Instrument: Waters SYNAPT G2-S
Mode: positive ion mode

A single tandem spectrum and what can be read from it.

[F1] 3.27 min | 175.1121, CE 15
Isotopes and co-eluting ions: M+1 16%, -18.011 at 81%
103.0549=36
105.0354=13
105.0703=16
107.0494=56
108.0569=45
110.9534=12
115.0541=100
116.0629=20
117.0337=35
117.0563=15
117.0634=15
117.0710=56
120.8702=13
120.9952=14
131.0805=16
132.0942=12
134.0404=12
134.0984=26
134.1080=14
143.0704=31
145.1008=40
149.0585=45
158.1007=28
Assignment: Ion formula probably C12H15O+. Confidence 0.86.
Peak formulas, by exact mass: 145.1008 = C11H13+ | 117.0710 = C9H9+ | 117.0337 = C8H5O+ | 115.0541 = C9H7+ | 107.0494 = C7H7O+ | 105.0703 = C8H9+ | 103.0549 = C8H7+
Possible structures for C12H14O [M+H]+ (probability): 3-methyl-2-(4-methylphenyl)but-2-enal, CC(C)=C(C=O)c1ccc(C)cc1: 5% | 2,3,3-trimethyl-2H-inden-1-one, CC1C(=O)c2ccccc2C1(C)C: 4% | Cc1ccc2c(c1)C(=O)CCC2C: 4% | not listed: 87%
